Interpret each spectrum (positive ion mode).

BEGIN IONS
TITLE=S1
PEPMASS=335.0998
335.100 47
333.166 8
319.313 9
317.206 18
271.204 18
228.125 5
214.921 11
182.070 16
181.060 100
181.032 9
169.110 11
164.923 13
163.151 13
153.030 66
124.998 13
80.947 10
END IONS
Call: Candidate ion formulas, none certain: C12H20N2O7P+ (score 0.09, explains 55%). It comes off at 3.6 min.

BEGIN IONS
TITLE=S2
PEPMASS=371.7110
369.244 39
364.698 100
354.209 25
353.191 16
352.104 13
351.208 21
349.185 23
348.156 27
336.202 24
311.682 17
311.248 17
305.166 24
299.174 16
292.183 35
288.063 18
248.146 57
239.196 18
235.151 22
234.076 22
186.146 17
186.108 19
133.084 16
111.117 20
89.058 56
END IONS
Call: Fragments with one fitting formula: 111.117 C8H15+, 89.058 C4H9O2+. Possible markers: 89.058 (polyethylene glycol unit). It comes off at 3.0 min.

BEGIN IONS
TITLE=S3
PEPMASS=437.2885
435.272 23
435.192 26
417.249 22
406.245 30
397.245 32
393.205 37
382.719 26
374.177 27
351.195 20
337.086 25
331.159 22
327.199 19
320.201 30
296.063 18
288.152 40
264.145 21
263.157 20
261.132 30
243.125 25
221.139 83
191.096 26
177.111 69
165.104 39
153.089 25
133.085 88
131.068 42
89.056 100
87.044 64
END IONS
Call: Neutral losses: CH5N to 406.245. Fragments with one fitting formula: 87.044 C4H7O2+. It comes off at 3.3 min.

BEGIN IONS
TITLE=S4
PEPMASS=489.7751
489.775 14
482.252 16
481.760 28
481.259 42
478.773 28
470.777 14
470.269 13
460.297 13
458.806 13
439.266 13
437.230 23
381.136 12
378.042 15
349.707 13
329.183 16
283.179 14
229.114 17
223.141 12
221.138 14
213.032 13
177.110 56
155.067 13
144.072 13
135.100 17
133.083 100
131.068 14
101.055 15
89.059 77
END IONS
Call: Fragments with one fitting formula: 135.100 C6H15O3+, 89.059 C4H9O2+. Possible markers: 89.059 (polyethylene glycol unit). It comes off at 3.3 min.

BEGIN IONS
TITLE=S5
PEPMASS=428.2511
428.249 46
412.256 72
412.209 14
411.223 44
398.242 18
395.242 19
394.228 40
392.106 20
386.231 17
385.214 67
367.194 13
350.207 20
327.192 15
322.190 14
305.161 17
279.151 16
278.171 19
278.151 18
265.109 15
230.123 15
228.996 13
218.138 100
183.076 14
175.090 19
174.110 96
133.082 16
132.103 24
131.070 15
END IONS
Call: Neutral losses: NH3 to 411.223, CH2O to 398.242, C6H6 to 350.207. It comes off at 2.4 min.

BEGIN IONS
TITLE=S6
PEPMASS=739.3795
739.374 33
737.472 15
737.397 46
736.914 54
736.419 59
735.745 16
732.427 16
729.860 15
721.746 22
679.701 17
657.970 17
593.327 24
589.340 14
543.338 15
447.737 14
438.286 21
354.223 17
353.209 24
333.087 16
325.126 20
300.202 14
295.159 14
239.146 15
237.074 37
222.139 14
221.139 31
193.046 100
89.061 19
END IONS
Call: Neutral losses: C6H10O4 to 593.327. Fragments with one fitting formula: 89.061 C4H9O2+. Possible markers: 89.061 (polyethylene glycol unit). It comes off at 3.7 min.

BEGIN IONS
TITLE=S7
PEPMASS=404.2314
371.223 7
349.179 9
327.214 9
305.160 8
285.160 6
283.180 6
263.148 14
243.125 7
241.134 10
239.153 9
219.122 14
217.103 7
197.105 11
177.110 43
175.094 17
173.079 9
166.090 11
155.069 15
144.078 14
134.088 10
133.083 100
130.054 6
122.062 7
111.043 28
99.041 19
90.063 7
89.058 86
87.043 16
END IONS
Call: Fragments with one fitting formula: 89.058 C4H9O2+, 87.043 C4H7O2+. Possible markers: 89.058 (polyethylene glycol unit). It comes off at 3.2 min.

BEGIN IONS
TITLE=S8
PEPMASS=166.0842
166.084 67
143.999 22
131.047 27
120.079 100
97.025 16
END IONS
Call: Assigned ions: 120.079 C6H11NNa+, 97.025 C3H6NaO2+. Ion formula probably C7H13NNaO2+. Confidence 0.62. It comes off at 0.8 min.

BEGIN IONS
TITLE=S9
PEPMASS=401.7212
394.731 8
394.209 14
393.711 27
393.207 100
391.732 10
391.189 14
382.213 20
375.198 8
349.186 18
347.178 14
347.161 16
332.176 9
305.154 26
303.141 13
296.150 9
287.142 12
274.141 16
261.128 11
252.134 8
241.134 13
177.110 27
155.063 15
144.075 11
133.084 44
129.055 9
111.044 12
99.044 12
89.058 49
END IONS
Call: Fragments with one fitting formula: 89.058 C4H9O2+. Possible markers: 89.058 (polyethylene glycol unit). It comes off at 3.1 min.

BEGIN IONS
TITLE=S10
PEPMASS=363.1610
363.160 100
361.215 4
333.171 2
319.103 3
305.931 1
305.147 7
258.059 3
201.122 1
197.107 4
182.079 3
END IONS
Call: Ion formula probably C15H24N4NaO5+. Another ion of the same compound would help confirm this. Confidence 0.63. It comes off at 2.3 min.

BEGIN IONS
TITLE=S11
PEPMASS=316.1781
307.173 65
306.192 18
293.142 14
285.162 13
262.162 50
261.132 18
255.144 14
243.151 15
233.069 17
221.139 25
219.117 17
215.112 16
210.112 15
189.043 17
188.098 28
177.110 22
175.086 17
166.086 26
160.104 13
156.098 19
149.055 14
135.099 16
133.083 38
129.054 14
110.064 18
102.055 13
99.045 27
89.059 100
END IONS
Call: Fragments with one fitting formula: 102.055 C4H8NO2+, 89.059 C4H9O2+. Possible markers: 89.059 (polyethylene glycol unit). It comes off at 2.9 min.

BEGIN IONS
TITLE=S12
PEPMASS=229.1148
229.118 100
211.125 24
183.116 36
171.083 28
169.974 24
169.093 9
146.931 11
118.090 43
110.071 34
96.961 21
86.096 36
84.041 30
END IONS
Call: Neutral losses: C2H4O2 to 169.093. Fragments with one fitting formula: 86.096 C5H12N+. Possible markers: 86.096 (leucine or isoleucine immonium). It comes off at 1.0 min.

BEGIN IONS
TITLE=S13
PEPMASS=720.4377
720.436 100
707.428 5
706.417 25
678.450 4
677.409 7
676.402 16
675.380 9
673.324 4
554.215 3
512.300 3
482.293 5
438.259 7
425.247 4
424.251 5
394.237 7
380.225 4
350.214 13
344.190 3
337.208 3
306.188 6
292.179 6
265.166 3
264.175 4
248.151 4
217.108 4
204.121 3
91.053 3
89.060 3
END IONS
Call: Neutral losses: C2H7N to 675.380. Fragments with one fitting formula: 89.060 C4H9O2+. It comes off at 3.0 min.

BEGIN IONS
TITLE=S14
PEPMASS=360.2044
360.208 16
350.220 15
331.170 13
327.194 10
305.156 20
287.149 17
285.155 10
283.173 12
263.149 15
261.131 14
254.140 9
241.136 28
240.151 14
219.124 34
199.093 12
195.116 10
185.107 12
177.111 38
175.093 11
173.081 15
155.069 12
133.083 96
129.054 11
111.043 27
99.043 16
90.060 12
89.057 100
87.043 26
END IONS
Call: Candidate ion formulas, none certain: C16H31N3O4P+ (score 0.11, explains 84%). Fragments with one fitting formula: 87.043 C4H7O2+. It comes off at 3.1 min.

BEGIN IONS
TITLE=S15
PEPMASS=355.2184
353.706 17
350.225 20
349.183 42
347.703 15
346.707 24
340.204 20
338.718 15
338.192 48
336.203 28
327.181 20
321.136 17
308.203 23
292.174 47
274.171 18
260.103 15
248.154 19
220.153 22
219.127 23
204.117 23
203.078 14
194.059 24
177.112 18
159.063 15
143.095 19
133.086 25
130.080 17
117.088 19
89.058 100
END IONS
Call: Candidate ion formulas, none certain: C13H31N4O7+ (score 0.09, explains 59%). Neutral losses: NH3 to 338.192. Fragments with one fitting formula: 89.058 C4H9O2+. Possible markers: 89.058 (polyethylene glycol unit). It comes off at 3.0 min.

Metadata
Organism or sample type: Homo sapiens
Mass spectrometer: maXis
Preparation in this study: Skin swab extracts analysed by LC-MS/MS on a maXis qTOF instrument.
Material: skin swab extract
Study: skin swabs
Repository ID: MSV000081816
